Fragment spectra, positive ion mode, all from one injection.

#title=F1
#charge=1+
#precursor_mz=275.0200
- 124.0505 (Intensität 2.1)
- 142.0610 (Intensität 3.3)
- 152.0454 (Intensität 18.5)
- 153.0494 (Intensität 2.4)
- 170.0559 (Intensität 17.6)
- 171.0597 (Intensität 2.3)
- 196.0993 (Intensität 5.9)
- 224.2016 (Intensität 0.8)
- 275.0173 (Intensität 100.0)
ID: Fragments with one fitting formula: 124.0505 C5H6N3O+. Formula: undetermined. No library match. Retention 142 s.

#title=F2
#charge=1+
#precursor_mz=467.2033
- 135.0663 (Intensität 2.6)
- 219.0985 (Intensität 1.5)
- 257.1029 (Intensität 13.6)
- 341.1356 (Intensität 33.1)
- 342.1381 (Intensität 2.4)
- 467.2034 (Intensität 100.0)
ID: Fragments with one fitting formula: 135.0663 C6H7N4+. Formula candidates: C23H27N6O5+ (score 0.11, explains 89%). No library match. Retention 142 s.

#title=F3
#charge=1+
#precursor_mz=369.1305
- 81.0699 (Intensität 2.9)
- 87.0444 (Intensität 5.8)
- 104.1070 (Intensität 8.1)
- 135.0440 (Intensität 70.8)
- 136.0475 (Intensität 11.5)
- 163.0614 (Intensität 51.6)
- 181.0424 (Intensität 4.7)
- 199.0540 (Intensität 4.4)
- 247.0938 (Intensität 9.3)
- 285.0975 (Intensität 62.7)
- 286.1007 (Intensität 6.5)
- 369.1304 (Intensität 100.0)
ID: Fragments with one fitting formula: 104.1070 C5H14NO+, 87.0444 C4H7O2+. Formula: undetermined. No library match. Retention 143 s.

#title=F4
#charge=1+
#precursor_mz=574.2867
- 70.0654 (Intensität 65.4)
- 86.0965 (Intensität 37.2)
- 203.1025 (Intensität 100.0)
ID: Fragments with one fitting formula: 86.0965 C5H12N+, 70.0654 C4H8N+. Formula: undetermined. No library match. Retention 144 s.

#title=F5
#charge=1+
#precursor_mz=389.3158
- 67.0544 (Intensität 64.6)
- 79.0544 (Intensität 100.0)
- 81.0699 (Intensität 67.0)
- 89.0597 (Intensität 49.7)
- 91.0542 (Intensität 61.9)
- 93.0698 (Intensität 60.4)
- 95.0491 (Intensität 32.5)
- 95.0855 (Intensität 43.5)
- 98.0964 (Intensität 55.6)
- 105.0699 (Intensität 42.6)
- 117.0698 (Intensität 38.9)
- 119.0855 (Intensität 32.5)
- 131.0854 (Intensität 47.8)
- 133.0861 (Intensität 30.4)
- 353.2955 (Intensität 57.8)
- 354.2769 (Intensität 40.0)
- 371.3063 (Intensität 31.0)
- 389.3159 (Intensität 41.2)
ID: Ion C24H41N2O2+, likely [M+H]+ of C24H40N2O2; structure open. Retention 145 s.
Assigned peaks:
  m/z 389.3159 precursor
  m/z 371.3063 C24H39N2O+ (H2O lost)
  m/z 353.2955 C24H37N2+ (2 H2O lost)
  m/z 131.0854 C10H11+
  m/z 119.0855 C9H11+
  m/z 117.0698 C9H9+
  m/z 105.0699 C8H9+
  m/z 98.0964 C6H12N+
  m/z 95.0855 C7H11+
  m/z 95.0491 C6H7O+
  m/z 93.0698 C7H9+
  m/z 91.0542 C7H7+
  m/z 81.0699 C6H9+
  m/z 79.0544 C6H7+
  m/z 67.0544 C5H7+

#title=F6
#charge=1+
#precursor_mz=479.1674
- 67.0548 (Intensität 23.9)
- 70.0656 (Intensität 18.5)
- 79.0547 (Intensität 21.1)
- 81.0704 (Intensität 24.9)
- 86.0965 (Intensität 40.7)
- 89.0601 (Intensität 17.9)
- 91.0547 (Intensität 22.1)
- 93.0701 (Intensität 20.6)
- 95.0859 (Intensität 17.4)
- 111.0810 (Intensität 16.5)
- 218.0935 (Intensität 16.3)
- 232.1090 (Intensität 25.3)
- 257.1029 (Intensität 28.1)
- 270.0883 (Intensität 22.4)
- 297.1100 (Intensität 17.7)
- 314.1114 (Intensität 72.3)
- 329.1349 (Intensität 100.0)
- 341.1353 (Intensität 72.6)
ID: Fragments with one fitting formula: 111.0810 C7H11O+, 95.0859 C7H11+, 93.0701 C7H9+, 91.0547 C7H7+, 89.0601 C4H9O2+, 86.0965 C5H12N+, 81.0704 C6H9+, 79.0547 C6H7+, 70.0656 C4H8N+, 67.0548 C5H7+. Formula: undetermined. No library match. Retention 148 s.

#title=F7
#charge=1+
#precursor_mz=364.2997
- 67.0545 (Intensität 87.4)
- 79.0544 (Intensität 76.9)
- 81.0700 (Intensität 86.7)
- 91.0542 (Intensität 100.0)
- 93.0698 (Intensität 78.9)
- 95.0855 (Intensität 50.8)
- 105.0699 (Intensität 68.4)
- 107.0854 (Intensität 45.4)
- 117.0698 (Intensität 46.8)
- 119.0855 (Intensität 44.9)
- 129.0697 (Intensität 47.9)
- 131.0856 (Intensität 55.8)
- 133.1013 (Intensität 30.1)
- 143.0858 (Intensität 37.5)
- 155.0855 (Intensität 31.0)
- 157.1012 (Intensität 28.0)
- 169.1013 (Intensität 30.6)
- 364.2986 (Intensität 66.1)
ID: Formula candidates: C26H38N+ (score 0.89, explains 100%). Under C26H38N+: main product ions: 169.1013 C13H13+, 157.1012 C12H13+, 155.0855 C12H11+, 143.0858 C11H11+, 133.1013 C10H13+, 131.0856 C10H11+, 129.0697 C10H9+, 119.0855 C9H11+, 117.0698 C9H9+, 107.0854 C8H11+, 105.0699 C8H9+, 95.0855 C7H11+, 93.0698 C7H9+, 91.0542 C7H7+, 81.0700 C6H9+, 79.0544 C6H7+, 67.0545 C5H7+. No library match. Retention 149 s.

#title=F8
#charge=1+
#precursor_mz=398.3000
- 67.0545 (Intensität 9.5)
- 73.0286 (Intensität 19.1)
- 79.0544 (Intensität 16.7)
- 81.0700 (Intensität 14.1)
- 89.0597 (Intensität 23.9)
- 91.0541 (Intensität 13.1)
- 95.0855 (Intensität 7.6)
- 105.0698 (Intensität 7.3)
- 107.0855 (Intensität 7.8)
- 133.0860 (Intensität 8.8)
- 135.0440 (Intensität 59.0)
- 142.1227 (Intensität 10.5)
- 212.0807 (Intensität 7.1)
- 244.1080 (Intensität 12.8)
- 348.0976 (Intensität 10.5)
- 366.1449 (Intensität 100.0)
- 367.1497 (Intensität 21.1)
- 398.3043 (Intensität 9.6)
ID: Fragments with one fitting formula: 142.1227 C8H16NO+, 133.0860 C6H13O3+, 107.0855 C8H11+, 105.0698 C8H9+, 95.0855 C7H11+, 91.0541 C7H7+, 89.0597 C4H9O2+, 81.0700 C6H9+, 79.0544 C6H7+, 73.0286 C3H5O2+, 67.0545 C5H7+. Formula: undetermined. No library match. Retention 151 s.

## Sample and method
Source given for the study: environmental samples
Mass spectrometer: Q Exactive
Preparation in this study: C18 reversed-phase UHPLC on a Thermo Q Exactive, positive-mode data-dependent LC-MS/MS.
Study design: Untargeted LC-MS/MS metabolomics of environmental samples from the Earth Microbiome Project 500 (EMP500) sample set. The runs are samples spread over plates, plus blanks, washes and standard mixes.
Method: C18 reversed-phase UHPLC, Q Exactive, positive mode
Dataset: EMP 500 Metabolomics
